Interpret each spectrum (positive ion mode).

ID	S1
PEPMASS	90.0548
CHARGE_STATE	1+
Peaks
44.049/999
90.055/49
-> Tentatively Alanine, CC(N)C(=O)O (C3H7NO2, [M+H]+). Class: Carboxylic acids and derivatives. Eluted at 907 s. CE 50.
Possible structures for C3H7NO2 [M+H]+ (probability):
- Alanine, CC(N)C(=O)O: 0.51
- Sarcosine, CNCC(=O)O: 0.13
- none of these: 0.36

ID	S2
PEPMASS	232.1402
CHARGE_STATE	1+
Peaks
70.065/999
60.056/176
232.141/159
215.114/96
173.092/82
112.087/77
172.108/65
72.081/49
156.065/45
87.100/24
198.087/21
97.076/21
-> [M+H]+ of C8H17N5O3; a weak lead is Arginylglycine, N=C(N)NCCCC(N)C(=O)NCC(=O)O or something close to it. Class: Carboxylic acids and derivatives. Eluted at 906 s. CE 50.
Possible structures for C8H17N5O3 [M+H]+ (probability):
- Arginylglycine, N=C(N)NCCCC(N)C(=O)NCC(=O)O: 0.64
- none of these: 0.36

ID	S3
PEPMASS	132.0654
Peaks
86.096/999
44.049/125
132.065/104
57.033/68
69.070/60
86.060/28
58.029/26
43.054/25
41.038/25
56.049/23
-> Fragments: 57.033 C3H5O+, 44.049 C2H6N+. Composition C5H10NO3+; not identified further. Much of the strong signal is not assigned to this ion. The spectrum may be mixed. Eluted at 909 s. CE 50.

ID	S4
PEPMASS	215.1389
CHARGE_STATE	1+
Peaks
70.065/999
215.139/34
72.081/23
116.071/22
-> [M+H]+ of C10H18N2O3; probably H-Pro-Val-OH, CC(C)C(NC(=O)C1CCCN1)C(=O)O or a near isomer. Eluted at 908 s. CE 50.
Possible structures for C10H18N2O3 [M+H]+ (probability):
- H-Pro-Val-OH, CC(C)C(NC(=O)C1CCCN1)C(=O)O: 0.78
- none of these: 0.22

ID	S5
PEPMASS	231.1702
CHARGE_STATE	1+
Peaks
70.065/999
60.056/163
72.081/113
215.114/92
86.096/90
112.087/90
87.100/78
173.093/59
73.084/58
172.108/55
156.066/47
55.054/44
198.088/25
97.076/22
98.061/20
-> Fragments: 72.081 C4H10N+, 70.065 C4H8N+. C11H23N2O3+; most likely C11H22N2O3 as [M+H]+. No structure assigned. Eluted at 908 s. CE 50.

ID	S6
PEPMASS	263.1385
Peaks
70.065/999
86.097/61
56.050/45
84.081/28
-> Tentative composition C14H19N2O3+. Eluted at 905 s. CE 50.

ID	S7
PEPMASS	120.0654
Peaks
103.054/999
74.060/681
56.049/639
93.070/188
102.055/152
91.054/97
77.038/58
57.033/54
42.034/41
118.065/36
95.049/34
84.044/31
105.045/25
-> Composition C4H10NO3+; not identified further. Eluted at 907 s. CE 50.

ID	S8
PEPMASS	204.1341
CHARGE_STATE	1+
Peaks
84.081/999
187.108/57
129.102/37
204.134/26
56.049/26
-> [M+H]+ of C8H17N3O3; a weak lead is lysylglycine, NCCCCC(N)C(=O)NCC(=O)O or something close to it. Eluted at 909 s. CE 50.
Possible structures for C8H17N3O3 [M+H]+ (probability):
- lysylglycine, NCCCCC(N)C(=O)NCC(=O)O: 0.67
- none of these: 0.33

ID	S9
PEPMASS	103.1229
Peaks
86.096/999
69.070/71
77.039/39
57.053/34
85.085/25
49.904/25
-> [M+H]+ of C5H14N2, probably Cadaverine, NCCCCCN. Class: Organonitrogen compounds. Eluted at 908 s. CE 50.
Possible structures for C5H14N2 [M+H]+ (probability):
- Cadaverine, NCCCCCN: 0.86
- none of these: 0.14

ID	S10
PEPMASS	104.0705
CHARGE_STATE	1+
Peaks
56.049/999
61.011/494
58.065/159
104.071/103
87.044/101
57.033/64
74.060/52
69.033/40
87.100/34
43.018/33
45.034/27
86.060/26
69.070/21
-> C4H10NO2+; most likely C4H9NO2 as [M+H]+. No structure assigned. Eluted at 908 s. CE 50.
Possible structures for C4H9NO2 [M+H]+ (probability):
- (3-aminooxetan-3-yl)methanol, NC1(CO)COC1: 0.11
- none of these: 0.89

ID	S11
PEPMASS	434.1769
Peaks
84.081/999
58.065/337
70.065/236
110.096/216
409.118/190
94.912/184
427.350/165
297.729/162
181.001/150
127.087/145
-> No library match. Formula candidates: C17H28N3O10+ 0.16; C18H32N3O5S2+ 0.12. Low-mass fragments fit 127.087 C6H11N2O+, 110.096 C7H12N+, 84.081 C5H10N+, 70.065 C4H8N+, 58.065 C3H8N+. Often a marker: 84.081 (lysine or pipecolate immonium), 70.065 (proline immonium); isomers are possible. Eluted at 909 s. CE 50.

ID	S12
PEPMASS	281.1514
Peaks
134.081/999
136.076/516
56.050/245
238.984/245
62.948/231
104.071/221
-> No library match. No formula scored well. Low-mass fragments fit 136.076 C8H10NO+, 134.081 C5H12NO3+, 104.071 C4H10NO2+, 56.050 C3H6N+. Often a marker: 136.076 (tyrosine immonium); isomers are possible. Eluted at 909 s. CE 50.

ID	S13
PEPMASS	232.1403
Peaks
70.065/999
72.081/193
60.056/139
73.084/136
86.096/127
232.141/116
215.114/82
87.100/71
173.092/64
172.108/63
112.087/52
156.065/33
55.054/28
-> Fragments: 215.114 C8H15N4O3+, 86.096 C5H12N+, 72.081 C4H10N+, 70.065 C4H8N+. [M+H]+ of C8H17N5O3; a weak lead is Arginylglycine, N=C(N)NCCCC(N)C(=O)NCC(=O)O or something close to it. Eluted at 910 s. CE 50.
Possible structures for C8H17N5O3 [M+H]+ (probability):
- Arginylglycine, N=C(N)NCCCC(N)C(=O)NCC(=O)O: 0.63
- none of these: 0.37

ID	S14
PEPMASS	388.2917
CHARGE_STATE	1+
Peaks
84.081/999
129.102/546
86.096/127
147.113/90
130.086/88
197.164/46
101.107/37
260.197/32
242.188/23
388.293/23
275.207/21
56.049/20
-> Fragment formulas: 197.164 C11H21N2O+, 147.113 C6H15N2O2+, 130.086 C6H12NO2+, 129.102 C6H13N2O+, 86.096 C5H12N+, 84.081 C5H10N+. C18H38N5O4+; most likely C18H37N5O4 as [M+H]+. No structure assigned. Eluted at 907 s. CE 50.
Possible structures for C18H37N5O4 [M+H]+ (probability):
- lysylleucyllysine, CC(C)CC(NC(=O)C(N)CCCCN)C(=O)NC(CCCCN)C(=O)O: 0.13
- leucyllysyllysine, CC(C)CC(N)C(=O)NC(CCCCN)C(=O)NC(CCCCN)C(=O)O: 0.04
- lysylisoleucyllysine, CCC(C)C(NC(=O)C(N)CCCCN)C(=O)NC(CCCCN)C(=O)O: 0.04
- none of these: 0.79

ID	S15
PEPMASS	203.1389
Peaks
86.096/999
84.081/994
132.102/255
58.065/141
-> C9H19N2O3+; most likely C9H18N2O3 as [M+H]+. No structure assigned. Eluted at 905 s. CE 50.
Possible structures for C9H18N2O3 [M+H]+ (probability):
- Ala-Ile, CCC(C)C(NC(=O)C(C)N)C(=O)O: 0.16
- Ala-Leu, CC(C)CC(NC(=O)C(C)N)C(=O)O: 0.09
- H-Beta-Ala-Leu-OH, CC(C)CC(NC(=O)CCN)C(=O)O: 0.06
- none of these: 0.69

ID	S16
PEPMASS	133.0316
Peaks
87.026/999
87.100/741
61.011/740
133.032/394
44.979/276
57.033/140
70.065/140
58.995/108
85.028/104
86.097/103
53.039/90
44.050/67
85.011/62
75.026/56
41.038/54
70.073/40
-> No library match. No formula scored well. Neutral losses: CH2O2 to 87.026. Low-mass fragments fit 85.028 C4H5O2+, 57.033 C3H5O+, 53.039 C4H5+, 41.038 C3H5+. The spectrum may be mixed. Eluted at 910 s. CE 50.

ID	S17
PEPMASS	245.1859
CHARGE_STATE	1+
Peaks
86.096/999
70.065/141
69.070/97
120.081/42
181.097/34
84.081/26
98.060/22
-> Peaks explained: 86.096 C5H12N+, 70.065 C4H8N+. [M+H]+ of C12H24N2O3; a weak lead is H-Leu-Ile-OH, CCC(C)C(NC(=O)C(N)CC(C)C)C(=O)O or something close to it. Eluted at 909 s. CE 50.

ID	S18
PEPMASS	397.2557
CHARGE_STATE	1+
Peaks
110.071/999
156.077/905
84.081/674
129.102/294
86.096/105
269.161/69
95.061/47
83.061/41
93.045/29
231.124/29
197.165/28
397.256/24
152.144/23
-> Peaks explained: 156.077 C6H10N3O2+, 110.071 C5H8N3+. [M+H]+ of C18H32N6O4; a weak lead is CC(C)CC(NC(=O)C(Cc1cnc[nH]1)NC(=O)C(N)CCCCN)C(=O)O or something close to it. Eluted at 908 s. CE 50.

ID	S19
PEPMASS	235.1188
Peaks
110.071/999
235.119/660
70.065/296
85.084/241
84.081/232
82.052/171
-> [M+H]+ of C11H14N4O2, probably Cyclo(his-pro), O=C1C(Cc2cnc[nH]2)N=C(O)C2CCCN12. Eluted at 907 s. CE 50.
Possible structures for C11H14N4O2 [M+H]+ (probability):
- Cyclo(his-pro), O=C1C(Cc2cnc[nH]2)N=C(O)C2CCCN12: 0.88
- none of these: 0.12

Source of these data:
Acquired on: Thermo Orbitrap Exploris 240
Run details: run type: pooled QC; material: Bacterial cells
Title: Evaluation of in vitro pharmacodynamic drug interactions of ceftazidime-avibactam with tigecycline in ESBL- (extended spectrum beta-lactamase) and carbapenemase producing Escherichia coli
